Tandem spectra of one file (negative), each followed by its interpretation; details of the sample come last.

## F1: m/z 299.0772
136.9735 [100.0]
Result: Best ion formula, uncertain: C13H15O8-. Estimated probability 0.54. Retention 35.6 min. CE 35.

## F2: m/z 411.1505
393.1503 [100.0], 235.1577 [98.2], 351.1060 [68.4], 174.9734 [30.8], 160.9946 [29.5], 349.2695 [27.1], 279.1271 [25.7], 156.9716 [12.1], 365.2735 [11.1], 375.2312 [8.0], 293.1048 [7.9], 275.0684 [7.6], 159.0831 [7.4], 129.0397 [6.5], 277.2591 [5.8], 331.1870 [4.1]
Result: Composition C16H27O12-; not identified further. This scan alone may not settle the call. Much of the strong signal is not assigned to this ion. Retention 32.0 min. CE 35.

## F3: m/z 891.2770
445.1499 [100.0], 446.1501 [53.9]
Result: C38H51O24-; most likely C19H26O12 as [2M-H]-. No structure assigned. This ion alone may not settle the call. Estimated probability 0.87. Retention 35.0 min. CE 35.

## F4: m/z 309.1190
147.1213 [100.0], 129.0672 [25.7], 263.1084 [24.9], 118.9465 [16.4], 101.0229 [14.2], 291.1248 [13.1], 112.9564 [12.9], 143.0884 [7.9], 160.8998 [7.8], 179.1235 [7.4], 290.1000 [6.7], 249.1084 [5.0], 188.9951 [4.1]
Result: Best ion formula, uncertain: C12H21O9-. This scan alone may not settle the call. Much of the strong signal is not assigned to this ion. Retention 26.2 min. CE 35.

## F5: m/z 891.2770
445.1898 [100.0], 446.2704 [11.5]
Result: Composition C38H51O24-; not identified further. This ion alone may not settle the call. Retention 34.9 min. CE 35.

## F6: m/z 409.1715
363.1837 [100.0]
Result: Composition C17H29O11-; not identified further. This scan alone may not settle the call. Much of the strong signal is not assigned to this ion. Retention 30.7 min. CE 35.

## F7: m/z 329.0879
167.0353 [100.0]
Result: Precursor loses C6H10O5 to 167.0353. Likely Vanillic acid 4-beta-d-glucoside, COc1cc(C(=O)O)ccc1OC1OC(CO)C(O)C(O)C1O or a close isomer (C14H18O9, [M-H]-). Estimated probability 0.71. Retention 31.6 min. CE 35.
Possible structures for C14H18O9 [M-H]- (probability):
  Vanillic acid 4-beta-d-glucoside, COc1cc(C(=O)O)ccc1OC1OC(CO)C(O)C(O)C1O 6%
  Methyl 6-glucosyloxysalicylate, COC(=O)c1c(O)cccc1OC1OC(CO)C(O)C(O)C1O 4%
  Woodorien, COC(=O)c1ccc(O)c(OC2OC(CO)C(O)C(O)C2O)c1 3%
  other 87%

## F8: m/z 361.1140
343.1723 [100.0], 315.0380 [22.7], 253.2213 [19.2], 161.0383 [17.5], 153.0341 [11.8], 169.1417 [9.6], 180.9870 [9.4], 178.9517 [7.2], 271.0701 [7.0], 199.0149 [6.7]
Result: Composition C15H21O10-; not identified further. This scan alone may not settle the call. Much of the strong signal is not assigned to this ion. Retention 29.9 min. CE 35.

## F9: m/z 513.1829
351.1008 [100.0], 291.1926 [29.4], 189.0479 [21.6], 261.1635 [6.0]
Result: Composition C20H33O15-; not identified further. This scan alone may not settle the call. Much of the strong signal is not assigned to this ion. Retention 30.7 min. CE 35.

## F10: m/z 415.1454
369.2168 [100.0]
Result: Best ion formula, uncertain: C15H27O13-. This ion alone may not settle the call. Much of the strong signal is not assigned to this ion. Retention 25.4 min. CE 35.

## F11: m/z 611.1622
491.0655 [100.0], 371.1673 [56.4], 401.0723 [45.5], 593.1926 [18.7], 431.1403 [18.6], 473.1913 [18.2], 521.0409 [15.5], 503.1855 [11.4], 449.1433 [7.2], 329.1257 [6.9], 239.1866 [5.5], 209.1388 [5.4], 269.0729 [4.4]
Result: Composition C27H31O16-; not identified further. This scan alone may not settle the call. Retention 35.0 min. CE 35.

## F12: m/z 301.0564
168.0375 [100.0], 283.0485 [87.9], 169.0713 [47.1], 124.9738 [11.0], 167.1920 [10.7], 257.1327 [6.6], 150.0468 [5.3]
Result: Composition C12H13O9-; not identified further. This scan alone may not settle the call. Much of the strong signal is not assigned to this ion. Retention 32.2 min. CE 35.

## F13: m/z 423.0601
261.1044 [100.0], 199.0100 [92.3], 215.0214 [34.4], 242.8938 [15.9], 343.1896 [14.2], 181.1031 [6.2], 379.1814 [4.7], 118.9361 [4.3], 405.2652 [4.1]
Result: Composition C15H19O12S-; not identified further. This scan alone may not settle the call. Much of the strong signal is not assigned to this ion. Retention 29.2 min. CE 35.

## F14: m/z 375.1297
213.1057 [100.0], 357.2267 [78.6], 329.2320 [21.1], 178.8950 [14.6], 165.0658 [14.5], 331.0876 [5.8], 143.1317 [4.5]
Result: Best ion formula, uncertain: C16H23O10-. This ion alone may not settle the call. Much of the strong signal is not assigned to this ion. Retention 26.7 min. CE 35.

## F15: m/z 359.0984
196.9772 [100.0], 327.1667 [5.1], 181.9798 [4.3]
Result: Composition C15H19O10-; not identified further. This scan alone may not settle the call. Much of the strong signal is not assigned to this ion. Retention 33.4 min. CE 35.

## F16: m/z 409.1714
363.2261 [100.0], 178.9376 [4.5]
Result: Composition C17H29O11-; not identified further. This scan alone may not settle the call. Much of the strong signal is not assigned to this ion. Retention 27.0 min. CE 35.

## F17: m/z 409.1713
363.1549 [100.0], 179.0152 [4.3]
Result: Composition C17H29O11-; not identified further. This scan alone may not settle the call. Much of the strong signal is not assigned to this ion. Retention 27.0 min. CE 35.

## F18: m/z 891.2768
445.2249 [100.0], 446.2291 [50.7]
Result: Best ion formula, uncertain: C38H51O24-. Estimated probability 0.64. Retention 34.9 min. CE 35.

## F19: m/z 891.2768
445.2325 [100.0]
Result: Composition C38H51O24-; not identified further. This ion alone may not settle the call. Retention 34.9 min. CE 35.

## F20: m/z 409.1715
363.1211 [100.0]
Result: Composition C17H29O11-; not identified further. This scan alone may not settle the call. Much of the strong signal is not assigned to this ion. Retention 30.7 min. CE 35.

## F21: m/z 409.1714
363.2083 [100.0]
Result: Composition C17H29O11-; not identified further. This scan alone may not settle the call. Much of the strong signal is not assigned to this ion. Retention 29.1 min. CE 35.

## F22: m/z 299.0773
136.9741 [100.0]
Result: Composition C13H15O8-; not identified further. This scan alone may not settle the call. Retention 35.5 min. CE 35.

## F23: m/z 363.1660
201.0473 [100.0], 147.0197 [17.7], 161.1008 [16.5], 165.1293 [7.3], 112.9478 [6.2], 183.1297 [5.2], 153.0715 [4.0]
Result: Composition C16H27O9-; not identified further. This scan alone may not settle the call. Much of the strong signal is not assigned to this ion. Retention 31.4 min. CE 35.

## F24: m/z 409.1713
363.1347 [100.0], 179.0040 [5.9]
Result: Composition C17H29O11-; not identified further. This scan alone may not settle the call. Much of the strong signal is not assigned to this ion. Retention 27.4 min. CE 35.

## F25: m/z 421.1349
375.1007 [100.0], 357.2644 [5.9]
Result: Composition C17H25O12-; not identified further. This scan alone may not settle the call. Much of the strong signal is not assigned to this ion. Retention 26.2 min. CE 35.

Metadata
Listed for the study as a whole: Petroselinum crispum, blank sample
MS platform: LTQ-FT (Thermo Fisher Scientific)
Sample metadata: tissue: shoot; cultivar: Paramount; organism: Petroselinum crispum; treatment: greenhouse grown, 34S labeled
Data set: LC-MS analysis of parsley
